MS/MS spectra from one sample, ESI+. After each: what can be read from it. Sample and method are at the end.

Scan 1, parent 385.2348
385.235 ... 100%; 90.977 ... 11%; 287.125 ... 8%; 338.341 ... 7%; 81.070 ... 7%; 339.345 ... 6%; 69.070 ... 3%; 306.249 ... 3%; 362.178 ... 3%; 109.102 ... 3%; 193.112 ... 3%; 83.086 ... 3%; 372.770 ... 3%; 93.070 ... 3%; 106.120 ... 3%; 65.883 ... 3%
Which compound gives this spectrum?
Small ions: 109.102 C8H13+, 93.070 C7H9+, 83.086 C6H11+, 81.070 C6H9+, 69.070 C5H9+. It comes off at 425 s.

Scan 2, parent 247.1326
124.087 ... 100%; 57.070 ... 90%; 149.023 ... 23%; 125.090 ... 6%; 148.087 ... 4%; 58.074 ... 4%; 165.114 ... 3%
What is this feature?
Ion formula probably C15H19O3+. Another ion of the same compound would help confirm this. Estimated probability 0.87. It comes off at 427 s.
Fragment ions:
- 149.023 C8H5O3+ (loss of C7H14)
- 57.070 C4H9+ (loss of C11H10O3)

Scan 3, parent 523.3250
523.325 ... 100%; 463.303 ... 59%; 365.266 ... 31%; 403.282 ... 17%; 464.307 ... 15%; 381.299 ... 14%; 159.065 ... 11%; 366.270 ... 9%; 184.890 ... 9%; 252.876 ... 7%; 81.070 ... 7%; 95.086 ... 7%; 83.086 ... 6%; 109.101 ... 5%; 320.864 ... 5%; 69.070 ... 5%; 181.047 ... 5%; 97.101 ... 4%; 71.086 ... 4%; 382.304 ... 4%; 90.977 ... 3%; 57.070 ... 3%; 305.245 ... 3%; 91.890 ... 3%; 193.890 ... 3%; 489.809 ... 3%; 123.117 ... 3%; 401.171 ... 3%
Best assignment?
[M+Na]+ of C27H48O8; a weak lead is 2,3-diacetyloxypropyl 3-acetyloxyoctadecanoate, CCCCCCCCCCCCCCCC(CC(=O)OCC(COC(C)=O)OC(C)=O)OC(C)=O or something close to it. Estimated probability 0.52. It comes off at 428 s.
Fragment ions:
- 523.325 C27H48NaO8+ (precursor)
- 463.303 C25H44NaO6+ (loss of C2H4O2)
- 403.282 C23H40NaO4+ (loss of C4H8O4)
- 365.266 C20H38NaO4+ (loss of C7H10O4)
- 305.245 C18H34NaO2+
- 181.047 C7H10NaO4+
- 159.065 C7H11O4+
- 123.117 C9H15+
- 109.101 C8H13+
- 97.101 C7H13+
- 95.086 C7H11+
- 83.086 C6H11+
- 81.070 C6H9+
- 71.086 C5H11+
- 69.070 C5H9+
- 57.070 C4H9+
Chance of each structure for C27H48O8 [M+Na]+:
- 2,3-diacetyloxypropyl 12-acetyloxyoctadecanoate, CCCCCCC(CCCCCCCCCCC(=O)OCC(COC(C)=O)OC(C)=O)OC(C)=O, p=0.18
- 2,3-diacetyloxypropyl 3-acetyloxyoctadecanoate, CCCCCCCCCCCCCCCC(CC(=O)OCC(COC(C)=O)OC(C)=O)OC(C)=O, p=0.16
- CCCCCCCC(CCCCCCCCCC(=O)OCC(COC(C)=O)OC(C)=O)OC(C)=O, p=0.07
- 2,3-diacetyloxypropyl 10-acetyloxyoctadecanoate, CCCCCCCCC(CCCCCCCCC(=O)OCC(COC(C)=O)OC(C)=O)OC(C)=O, p=0.05
- 1,3-diacetyloxypropan-2-yl 12-acetyloxyoctadecanoate, CCCCCCC(CCCCCCCCCCC(=O)OC(COC(C)=O)COC(C)=O)OC(C)=O, p=0.04
- other, p=0.50

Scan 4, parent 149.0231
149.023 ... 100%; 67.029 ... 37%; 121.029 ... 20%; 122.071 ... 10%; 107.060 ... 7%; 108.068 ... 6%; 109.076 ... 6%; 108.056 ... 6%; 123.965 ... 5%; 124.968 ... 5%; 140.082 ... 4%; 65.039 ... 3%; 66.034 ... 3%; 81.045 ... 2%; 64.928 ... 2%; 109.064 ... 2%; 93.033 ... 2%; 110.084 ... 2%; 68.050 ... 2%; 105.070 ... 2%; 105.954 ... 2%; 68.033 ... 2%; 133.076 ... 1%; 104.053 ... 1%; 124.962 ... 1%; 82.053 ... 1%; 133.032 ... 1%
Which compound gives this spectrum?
Ion formula probably C8H5O3+. It comes off at 429 s.

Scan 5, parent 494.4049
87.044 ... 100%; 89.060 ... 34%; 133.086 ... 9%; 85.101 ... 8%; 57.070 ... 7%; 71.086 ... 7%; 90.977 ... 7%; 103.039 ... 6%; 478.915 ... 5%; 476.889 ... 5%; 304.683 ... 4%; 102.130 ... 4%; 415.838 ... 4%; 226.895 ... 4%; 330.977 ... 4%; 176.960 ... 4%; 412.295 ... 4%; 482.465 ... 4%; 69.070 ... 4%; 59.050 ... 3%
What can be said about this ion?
Ion C26H56NO7+, likely [M+NH4]+ of C26H52O7; structure open. Estimated probability 0.88. It comes off at 429 s.
Fragment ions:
- 103.039 C4H7O3+
- 87.044 C4H7O2+
- 85.101 C6H13+
- 71.086 C5H11+
- 57.070 C4H9+
Chance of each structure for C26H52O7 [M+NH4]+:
- CCCCCCCCCCCCCCCCOCCOCCOCCOCCOCC(=O)O, p=0.15
- other, p=0.85

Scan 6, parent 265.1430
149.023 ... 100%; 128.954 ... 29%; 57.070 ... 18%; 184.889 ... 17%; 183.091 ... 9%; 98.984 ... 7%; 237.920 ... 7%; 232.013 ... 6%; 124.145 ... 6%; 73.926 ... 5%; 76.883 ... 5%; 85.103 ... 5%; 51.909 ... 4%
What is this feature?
Ion C15H21O4+, likely [M+H]+ of C15H20O4; structure open. Class: Benzene and substituted derivatives. Estimated probability 0.72. It comes off at 430 s.
Fragment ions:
- 149.023 C8H5O3+ (loss of C7H16O)
- 57.070 C4H9+

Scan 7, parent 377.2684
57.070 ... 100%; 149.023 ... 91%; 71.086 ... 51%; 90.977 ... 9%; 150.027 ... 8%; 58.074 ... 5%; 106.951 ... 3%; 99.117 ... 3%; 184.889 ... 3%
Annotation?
Ion C23H37O4+, likely [M+H]+ of C23H36O4; structure open. Class: Benzene and substituted derivatives. Estimated probability 0.97. It comes off at 434 s.
Fragment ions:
- 149.023 C8H5O3+
- 71.086 C5H11+
- 57.070 C4H9+
Chance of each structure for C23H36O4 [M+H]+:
- CC(C)CCCCCOC(=O)c1ccccc1C(=O)OCCCCC(C)C (in silico), p=0.12
- other, p=0.88

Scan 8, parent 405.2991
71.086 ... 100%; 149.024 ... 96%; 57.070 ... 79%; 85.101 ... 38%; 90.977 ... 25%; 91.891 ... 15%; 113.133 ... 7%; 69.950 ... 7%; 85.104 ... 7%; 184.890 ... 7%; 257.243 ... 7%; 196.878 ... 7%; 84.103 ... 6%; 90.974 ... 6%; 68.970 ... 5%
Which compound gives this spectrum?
Ion C25H41O4+, likely [M+H]+ of C25H40O4; structure open. Class: Benzene and substituted derivatives. Estimated probability 0.94. It comes off at 453 s.
Fragment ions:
- 149.024 C8H5O3+
- 113.133 C8H17+
- 85.101 C6H13+
- 71.086 C5H11+
- 57.070 C4H9+
Chance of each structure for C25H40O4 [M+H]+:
- 1-O-heptyl 2-O-(8-methylnonyl) benzene-1,2-dicarboxylate, CCCCCCCOC(=O)c1ccccc1C(=O)OCCCCCCCC(C)C, p=0.20
- CC(C)CCCCCCCOC(=O)c1ccccc1C(=O)OCCCCC(C)C (in silico), p=0.10
- CC(C)CCCCCCOC(=O)c1ccccc1C(=O)OCCCCCC(C)C, p=0.05
- CCCCCCCCCCOC(=O)c1ccccc1C(=O)OC(C(C)C)C(C)C, p=0.04
- other, p=0.61

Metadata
Species: Homo sapiens
Mass spectrometer: Q Exactive
Preparation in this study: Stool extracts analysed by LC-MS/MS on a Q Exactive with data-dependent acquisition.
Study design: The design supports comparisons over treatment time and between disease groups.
Sample metadata: material: feces; time: week 6; clinical group: inflammatory bowel disease
Study: Untargeted Metabolomics Samples UCSD
